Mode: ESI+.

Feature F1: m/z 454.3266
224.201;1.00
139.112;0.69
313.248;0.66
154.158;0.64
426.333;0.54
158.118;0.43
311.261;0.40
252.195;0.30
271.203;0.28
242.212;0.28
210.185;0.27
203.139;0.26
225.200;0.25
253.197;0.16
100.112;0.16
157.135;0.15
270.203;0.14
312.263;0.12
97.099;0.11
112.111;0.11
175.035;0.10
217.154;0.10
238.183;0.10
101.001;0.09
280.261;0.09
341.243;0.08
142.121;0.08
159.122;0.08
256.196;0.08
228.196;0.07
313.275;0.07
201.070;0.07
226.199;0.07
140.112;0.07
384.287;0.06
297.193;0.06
Likely formula C24H43N3O5 ([M+H]+, ion C24H44N3O5+). Likely class: Peptidomimetics. (p = 0.95). tR 9.9 min.
Annotated peaks: 97.099 = C7H13+; 100.112 = C6H14N+; 112.111 = C7H14N+; 139.112 = C9H15O+; 142.121 = C8H16NO+; 154.158 = C10H20N+; 201.070 = C16H9+; 203.139 = C12H17N3+•; 210.185 = C13H24NO+; 217.154 = C10H21N2O3+; 228.196 = C13H26NO2+; 252.195 = C15H26NO2+; 270.203 = C15H28NO3+ (C9H16N2O2 lost); 280.261 = C18H34NO+ (C6H10N2O4 lost); 311.261 = C22H33N+•; 313.248 = C17H33N2O3+ (C7H11NO2 lost); 341.243 = C18H33N2O4+ (C6H11NO lost); 426.333 = C23H44N3O4+ (CO lost)

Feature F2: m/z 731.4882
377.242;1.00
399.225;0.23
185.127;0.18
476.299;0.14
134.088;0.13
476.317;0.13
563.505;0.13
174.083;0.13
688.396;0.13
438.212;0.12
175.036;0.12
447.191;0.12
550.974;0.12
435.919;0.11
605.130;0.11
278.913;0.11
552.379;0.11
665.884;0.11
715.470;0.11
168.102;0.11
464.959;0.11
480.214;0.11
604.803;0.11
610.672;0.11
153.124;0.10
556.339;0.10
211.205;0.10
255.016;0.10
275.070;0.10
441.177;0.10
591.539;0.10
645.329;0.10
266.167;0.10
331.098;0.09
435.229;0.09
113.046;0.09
Ion formula probably C38H68N4NaO8+. Another ion of the same compound would help confirm this. (p = 0.72). tR 9.9 min.
Annotated peaks: 153.124 = C8H18NaO+; 174.083 = C4H13N3NaO3+; 175.036 = C8H8NaO3+; 185.127 = C9H17N2O2+; 211.205 = C14H27O+; 331.098 = C13H16N4NaO5+; 435.229 = C22H36NaO7+; 438.212 = C22H32NO8+; 476.299 = C27H42NO6+; 480.214 = C20H33N4NaO8+•; 715.470 = C38H66N3NaO8+•

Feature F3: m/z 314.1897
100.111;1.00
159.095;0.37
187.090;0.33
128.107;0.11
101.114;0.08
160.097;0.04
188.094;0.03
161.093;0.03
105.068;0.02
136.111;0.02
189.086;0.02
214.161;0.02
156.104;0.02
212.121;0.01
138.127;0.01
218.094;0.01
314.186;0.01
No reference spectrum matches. No formula scored well. By mass alone: 128.107 C7H14NO+, 100.111 C6H14N+. tR 10.0 min.

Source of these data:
Species: Photorhabdus or Xenorhabdus
Instrument: impact
Preparation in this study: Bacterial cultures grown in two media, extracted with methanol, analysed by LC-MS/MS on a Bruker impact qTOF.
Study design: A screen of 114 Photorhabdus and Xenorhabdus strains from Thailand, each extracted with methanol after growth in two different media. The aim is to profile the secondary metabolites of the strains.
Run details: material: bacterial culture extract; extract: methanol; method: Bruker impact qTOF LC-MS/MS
Dataset: PhotoXeno Thai screen
MassIVE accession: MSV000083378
